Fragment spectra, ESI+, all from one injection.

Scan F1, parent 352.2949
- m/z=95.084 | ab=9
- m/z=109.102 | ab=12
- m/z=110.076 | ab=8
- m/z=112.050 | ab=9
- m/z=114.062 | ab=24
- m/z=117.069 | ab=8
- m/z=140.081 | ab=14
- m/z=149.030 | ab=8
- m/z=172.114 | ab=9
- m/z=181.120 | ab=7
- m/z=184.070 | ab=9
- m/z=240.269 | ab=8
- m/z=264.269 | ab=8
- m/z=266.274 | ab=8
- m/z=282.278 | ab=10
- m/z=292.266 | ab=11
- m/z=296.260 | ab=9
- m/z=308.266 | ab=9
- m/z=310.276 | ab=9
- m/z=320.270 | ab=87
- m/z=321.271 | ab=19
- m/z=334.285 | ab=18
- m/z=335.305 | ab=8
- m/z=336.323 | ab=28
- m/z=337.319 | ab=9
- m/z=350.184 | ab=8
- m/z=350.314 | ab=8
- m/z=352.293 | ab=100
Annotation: Neutral losses: H2O to 334.285, CH4O to 320.270. Low-mass fragments fit 109.102 C8H13+. Eluted at 341 s.

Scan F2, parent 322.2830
- m/z=107.083 | ab=1
- m/z=112.086 | ab=1 | ion=C5H10N3+
- m/z=114.068 | ab=1
- m/z=124.050 | ab=3 | ion=C5H6N3O+
- m/z=126.065 | ab=10 | ion=C5H8N3O+
- m/z=127.075 | ab=1
- m/z=133.083 | ab=1
- m/z=136.084 | ab=1
- m/z=139.073 | ab=15 | ion=C6H9N3O+•
- m/z=140.077 | ab=2
- m/z=149.023 | ab=1
- m/z=152.083 | ab=1
- m/z=184.064 | ab=1
- m/z=238.252 | ab=1 | ion=C16H32N+
- m/z=245.074 | ab=1
- m/z=250.253 | ab=2 | ion=C17H32N+
- m/z=252.268 | ab=11 | ion=C17H34N+
- m/z=253.274 | ab=2
- m/z=280.262 | ab=1 | ion=C18H34NO+
- m/z=294.286 | ab=3
- m/z=295.277 | ab=1
- m/z=295.299 | ab=1
- m/z=304.249 | ab=1
- m/z=304.277 | ab=1
- m/z=320.307 | ab=2
- m/z=322.284 | ab=100 | ion=C19H36N3O+ precursor
Annotation: Tentative composition C19H36N3O+. Confidence 0.54. Eluted at 356 s.

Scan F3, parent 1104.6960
- m/z=106.049 | ab=10 | ion=C3H8NO3+
- m/z=155.009 | ab=8
- m/z=173.021 | ab=4
- m/z=260.053 | ab=7
- m/z=267.263 | ab=3
- m/z=341.302 | ab=100 | ion=C21H41O3+
- m/z=342.305 | ab=24
- m/z=343.311 | ab=3
- m/z=354.299 | ab=10
- m/z=421.270 | ab=37
- m/z=422.272 | ab=10
- m/z=508.303 | ab=25
- m/z=509.305 | ab=6
- m/z=526.312 | ab=47
- m/z=527.312 | ab=12
Annotation: Tentative composition C56H104N3O14P2+. This ion alone may not settle the call. Confidence 0.86. Eluted at 393 s.

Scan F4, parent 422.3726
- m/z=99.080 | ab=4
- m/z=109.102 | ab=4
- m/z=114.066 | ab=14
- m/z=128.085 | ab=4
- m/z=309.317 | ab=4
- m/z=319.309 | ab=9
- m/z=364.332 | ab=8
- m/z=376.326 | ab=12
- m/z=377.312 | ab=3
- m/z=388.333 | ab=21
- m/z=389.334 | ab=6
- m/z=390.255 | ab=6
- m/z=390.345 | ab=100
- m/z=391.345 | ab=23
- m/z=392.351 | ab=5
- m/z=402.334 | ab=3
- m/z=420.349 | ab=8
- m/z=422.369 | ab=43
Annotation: Candidate ion formulas, none certain: C25H48N3O2+ (59% of fragment height). Neutral losses: CH4O to 390.345. Eluted at 403 s.

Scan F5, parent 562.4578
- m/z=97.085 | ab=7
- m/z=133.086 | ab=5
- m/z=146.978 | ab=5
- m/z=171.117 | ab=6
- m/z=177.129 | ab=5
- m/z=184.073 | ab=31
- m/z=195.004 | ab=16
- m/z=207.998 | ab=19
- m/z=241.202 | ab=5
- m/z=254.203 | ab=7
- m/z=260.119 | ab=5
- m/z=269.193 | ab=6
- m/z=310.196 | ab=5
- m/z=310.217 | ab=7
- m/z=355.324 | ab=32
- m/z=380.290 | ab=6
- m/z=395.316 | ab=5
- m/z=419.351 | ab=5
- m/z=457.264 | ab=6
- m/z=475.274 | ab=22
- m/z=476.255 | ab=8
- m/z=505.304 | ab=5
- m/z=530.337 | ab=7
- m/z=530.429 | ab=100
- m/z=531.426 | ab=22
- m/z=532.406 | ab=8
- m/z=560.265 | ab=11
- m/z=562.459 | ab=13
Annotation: Neutral losses: CH4O to 530.429. Low-mass fragments fit 171.117 C13H15+. Eluted at 405 s.

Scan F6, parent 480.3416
- m/z=125.002 | ab=6
- m/z=141.013 | ab=5
- m/z=155.007 | ab=6
- m/z=184.073 | ab=35 | ion=C5H15NO4P+
- m/z=208.139 | ab=4
- m/z=226.146 | ab=4
- m/z=240.137 | ab=4
- m/z=240.175 | ab=3
- m/z=241.177 | ab=4 | ion=C14H25O3+
- m/z=252.248 | ab=5
- m/z=252.269 | ab=4
- m/z=308.328 | ab=100 | ion=C21H42N+
- m/z=309.284 | ab=4
- m/z=309.333 | ab=24
- m/z=310.306 | ab=5
- m/z=310.335 | ab=4
- m/z=326.341 | ab=30 | ion=C21H44NO+
- m/z=327.334 | ab=9
- m/z=339.281 | ab=3
- m/z=341.298 | ab=10
- m/z=369.314 | ab=17
- m/z=370.312 | ab=4
- m/z=406.311 | ab=5
- m/z=462.336 | ab=5
- m/z=477.302 | ab=3
- m/z=477.390 | ab=3
- m/z=480.343 | ab=7 | ion=C24H51NO6P+ precursor
Annotation: Ion C24H51NO6P+, likely [M+H]+ of C24H50NO6P; structure open. Likely class: Glycerophospholipids. Confidence 0.77. Eluted at 406 s.

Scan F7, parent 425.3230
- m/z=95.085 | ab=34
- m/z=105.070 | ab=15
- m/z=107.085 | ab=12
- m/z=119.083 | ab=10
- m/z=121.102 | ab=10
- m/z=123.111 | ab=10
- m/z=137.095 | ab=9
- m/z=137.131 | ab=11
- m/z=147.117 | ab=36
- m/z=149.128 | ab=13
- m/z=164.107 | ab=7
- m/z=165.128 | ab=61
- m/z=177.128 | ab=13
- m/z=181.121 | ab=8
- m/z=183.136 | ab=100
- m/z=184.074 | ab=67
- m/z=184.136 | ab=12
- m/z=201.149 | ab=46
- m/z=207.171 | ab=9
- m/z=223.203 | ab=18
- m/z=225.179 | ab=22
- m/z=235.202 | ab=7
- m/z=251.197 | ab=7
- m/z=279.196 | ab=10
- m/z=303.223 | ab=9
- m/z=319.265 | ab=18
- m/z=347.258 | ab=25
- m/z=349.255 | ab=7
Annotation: Low-mass fragments fit 165.128 C11H17O+, 164.107 C10H14NO+, 147.117 C11H15+, 121.102 C9H13+, 107.085 C8H11+, 105.070 C8H9+, 95.085 C7H11+. Eluted at 447 s.

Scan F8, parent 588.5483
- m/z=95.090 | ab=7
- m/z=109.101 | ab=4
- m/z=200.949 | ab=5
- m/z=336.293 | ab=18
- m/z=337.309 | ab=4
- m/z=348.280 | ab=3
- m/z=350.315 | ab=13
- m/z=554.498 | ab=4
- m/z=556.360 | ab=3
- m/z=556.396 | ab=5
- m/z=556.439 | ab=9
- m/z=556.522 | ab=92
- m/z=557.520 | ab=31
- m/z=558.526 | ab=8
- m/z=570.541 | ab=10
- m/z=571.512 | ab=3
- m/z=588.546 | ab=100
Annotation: Neutral losses: H2O to 570.541, CH4O to 556.522. Eluted at 506 s.

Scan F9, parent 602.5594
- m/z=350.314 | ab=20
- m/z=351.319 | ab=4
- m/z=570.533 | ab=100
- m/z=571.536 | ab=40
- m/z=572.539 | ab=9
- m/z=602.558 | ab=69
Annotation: Likely inorganic or metal-containing ion. Confidence 0.80. Eluted at 519 s.

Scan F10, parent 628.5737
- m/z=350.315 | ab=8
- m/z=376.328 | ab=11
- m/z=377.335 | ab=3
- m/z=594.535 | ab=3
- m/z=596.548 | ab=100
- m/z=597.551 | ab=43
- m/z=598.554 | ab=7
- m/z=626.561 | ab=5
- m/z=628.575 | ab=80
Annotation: Likely inorganic or metal-containing ion. Confidence 0.80. Eluted at 520 s.

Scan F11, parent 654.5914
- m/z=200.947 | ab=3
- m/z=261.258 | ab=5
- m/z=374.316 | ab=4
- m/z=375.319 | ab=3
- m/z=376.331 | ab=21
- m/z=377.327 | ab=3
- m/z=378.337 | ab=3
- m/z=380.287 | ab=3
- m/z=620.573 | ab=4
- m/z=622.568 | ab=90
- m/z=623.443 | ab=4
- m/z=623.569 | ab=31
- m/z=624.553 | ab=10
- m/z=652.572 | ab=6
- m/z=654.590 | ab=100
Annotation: Candidate ion formulas, none certain: C42H76N3O2+ (64% of fragment height). Neutral losses: CH4O to 622.568. Eluted at 526 s.

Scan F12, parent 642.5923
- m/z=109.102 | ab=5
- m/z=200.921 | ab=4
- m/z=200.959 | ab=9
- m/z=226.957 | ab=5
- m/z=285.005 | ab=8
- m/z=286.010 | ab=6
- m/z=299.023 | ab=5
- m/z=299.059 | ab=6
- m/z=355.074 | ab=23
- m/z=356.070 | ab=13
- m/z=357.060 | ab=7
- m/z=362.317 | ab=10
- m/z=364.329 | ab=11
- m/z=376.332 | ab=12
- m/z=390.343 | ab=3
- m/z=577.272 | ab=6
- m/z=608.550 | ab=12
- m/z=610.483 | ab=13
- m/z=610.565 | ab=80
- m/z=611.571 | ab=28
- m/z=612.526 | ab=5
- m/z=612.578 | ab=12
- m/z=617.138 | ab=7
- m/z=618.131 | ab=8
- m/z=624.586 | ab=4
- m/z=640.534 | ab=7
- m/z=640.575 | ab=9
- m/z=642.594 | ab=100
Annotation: Candidate ion formulas, none certain: C41H76N3O2+ (53% of fragment height). Neutral losses: CH4O to 610.565. Eluted at 532 s.

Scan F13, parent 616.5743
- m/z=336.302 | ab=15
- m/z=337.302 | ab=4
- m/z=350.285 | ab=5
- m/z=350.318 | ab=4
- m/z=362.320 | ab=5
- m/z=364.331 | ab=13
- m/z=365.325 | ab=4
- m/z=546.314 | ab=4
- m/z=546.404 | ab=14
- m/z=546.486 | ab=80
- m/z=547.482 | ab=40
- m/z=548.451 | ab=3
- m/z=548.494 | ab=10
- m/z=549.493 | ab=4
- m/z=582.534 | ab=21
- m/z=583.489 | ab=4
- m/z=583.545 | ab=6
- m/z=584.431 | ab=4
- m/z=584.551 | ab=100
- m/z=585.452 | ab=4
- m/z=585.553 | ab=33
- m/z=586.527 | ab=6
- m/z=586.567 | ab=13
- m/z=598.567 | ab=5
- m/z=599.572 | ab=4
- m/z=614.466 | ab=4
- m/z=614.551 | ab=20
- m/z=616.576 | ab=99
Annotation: Neutral losses: CH2O to 586.567, CH4O to 584.551. Eluted at 545 s.

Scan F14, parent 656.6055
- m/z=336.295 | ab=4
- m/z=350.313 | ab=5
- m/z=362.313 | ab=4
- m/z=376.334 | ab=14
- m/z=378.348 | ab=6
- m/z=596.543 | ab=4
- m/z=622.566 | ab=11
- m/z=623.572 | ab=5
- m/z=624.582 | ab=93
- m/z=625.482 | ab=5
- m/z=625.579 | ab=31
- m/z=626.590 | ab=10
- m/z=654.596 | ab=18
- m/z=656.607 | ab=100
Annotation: Candidate ion formulas, none certain: C42H78N3O2+ (64% of fragment height). Neutral losses: CH4O to 624.582. Eluted at 547 s.

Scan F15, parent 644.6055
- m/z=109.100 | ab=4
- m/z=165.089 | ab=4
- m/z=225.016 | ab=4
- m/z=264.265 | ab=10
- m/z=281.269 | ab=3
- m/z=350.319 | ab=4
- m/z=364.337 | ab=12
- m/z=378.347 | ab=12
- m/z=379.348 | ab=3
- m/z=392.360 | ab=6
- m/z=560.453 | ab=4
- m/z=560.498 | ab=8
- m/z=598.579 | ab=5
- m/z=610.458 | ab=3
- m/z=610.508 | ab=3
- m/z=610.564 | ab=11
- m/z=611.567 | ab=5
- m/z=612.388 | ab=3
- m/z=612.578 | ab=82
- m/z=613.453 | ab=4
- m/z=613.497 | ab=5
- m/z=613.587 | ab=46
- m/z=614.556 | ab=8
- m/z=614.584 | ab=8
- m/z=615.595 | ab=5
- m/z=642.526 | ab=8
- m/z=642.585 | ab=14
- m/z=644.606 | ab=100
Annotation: Candidate ion formulas, none certain: C41H78N3O2+ (65% of fragment height). Neutral losses: CH4O to 612.578. Eluted at 563 s.

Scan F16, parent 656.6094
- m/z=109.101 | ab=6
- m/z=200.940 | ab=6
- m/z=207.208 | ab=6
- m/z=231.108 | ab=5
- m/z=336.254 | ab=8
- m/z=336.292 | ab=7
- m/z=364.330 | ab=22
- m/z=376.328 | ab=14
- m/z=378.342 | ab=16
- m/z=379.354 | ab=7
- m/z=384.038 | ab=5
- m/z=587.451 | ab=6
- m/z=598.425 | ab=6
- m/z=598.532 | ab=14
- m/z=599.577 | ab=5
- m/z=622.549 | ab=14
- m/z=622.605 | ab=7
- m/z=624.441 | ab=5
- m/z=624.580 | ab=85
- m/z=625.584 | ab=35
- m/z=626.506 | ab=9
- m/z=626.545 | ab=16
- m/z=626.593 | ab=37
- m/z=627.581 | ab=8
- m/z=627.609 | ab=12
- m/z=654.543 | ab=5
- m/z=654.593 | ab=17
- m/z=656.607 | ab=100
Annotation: Neutral losses: CH4O to 624.580. Low-mass fragments fit 109.101 C8H13+. Eluted at 572 s.

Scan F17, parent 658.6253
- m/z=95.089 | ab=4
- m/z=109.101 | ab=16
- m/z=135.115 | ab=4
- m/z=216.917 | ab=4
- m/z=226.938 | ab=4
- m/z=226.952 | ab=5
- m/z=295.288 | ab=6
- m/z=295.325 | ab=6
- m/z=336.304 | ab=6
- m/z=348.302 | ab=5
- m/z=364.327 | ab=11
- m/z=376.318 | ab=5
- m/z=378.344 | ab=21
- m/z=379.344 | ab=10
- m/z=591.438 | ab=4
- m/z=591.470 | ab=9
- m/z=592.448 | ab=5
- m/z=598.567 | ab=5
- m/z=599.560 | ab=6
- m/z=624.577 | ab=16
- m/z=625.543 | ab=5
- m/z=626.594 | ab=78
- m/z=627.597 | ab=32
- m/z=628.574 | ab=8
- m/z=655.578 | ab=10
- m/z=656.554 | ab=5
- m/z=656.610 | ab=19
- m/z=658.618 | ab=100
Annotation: Likely inorganic or metal-containing ion. Confidence 0.80. Eluted at 616 s.

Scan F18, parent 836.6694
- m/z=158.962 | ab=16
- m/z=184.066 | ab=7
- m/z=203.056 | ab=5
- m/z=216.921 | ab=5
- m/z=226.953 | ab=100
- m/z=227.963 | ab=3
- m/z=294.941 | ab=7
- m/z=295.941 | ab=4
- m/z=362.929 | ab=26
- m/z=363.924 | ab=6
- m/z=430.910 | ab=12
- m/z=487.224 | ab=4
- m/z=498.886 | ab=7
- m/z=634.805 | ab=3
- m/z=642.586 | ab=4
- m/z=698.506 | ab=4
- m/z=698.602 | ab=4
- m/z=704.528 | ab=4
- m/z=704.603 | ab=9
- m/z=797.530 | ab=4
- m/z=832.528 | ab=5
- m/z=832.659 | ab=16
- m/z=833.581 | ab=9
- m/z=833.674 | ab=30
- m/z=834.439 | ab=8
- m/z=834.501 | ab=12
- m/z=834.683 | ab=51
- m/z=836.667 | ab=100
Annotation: Tentative composition C47H93N2NaO6P+. What was isolated is the M+1 isotope of that ion. Eluted at 634 s.

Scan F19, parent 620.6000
- m/z=95.085 | ab=3
- m/z=224.240 | ab=14
- m/z=236.154 | ab=4
- m/z=236.236 | ab=100 | ion=C16H30N+
- m/z=237.241 | ab=22
- m/z=252.242 | ab=3
- m/z=252.271 | ab=7
- m/z=254.246 | ab=20 | ion=C16H32NO+
- m/z=264.267 | ab=59 | ion=C18H34N+
- m/z=265.270 | ab=20
- m/z=282.249 | ab=4
- m/z=282.277 | ab=6 | ion=C18H36NO+
- m/z=289.947 | ab=4
- m/z=290.936 | ab=3
- m/z=455.994 | ab=3
- m/z=477.993 | ab=4
- m/z=540.005 | ab=8
- m/z=541.010 | ab=3
- m/z=558.029 | ab=6
- m/z=617.562 | ab=5
Annotation: Tentatively the lipid Cer 40:2;O2 (C40H77NO3, [M+H]+). Confidence 0.52. Eluted at 635 s.

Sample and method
Source given for the study: animalia
Instrument: maXis
Preparation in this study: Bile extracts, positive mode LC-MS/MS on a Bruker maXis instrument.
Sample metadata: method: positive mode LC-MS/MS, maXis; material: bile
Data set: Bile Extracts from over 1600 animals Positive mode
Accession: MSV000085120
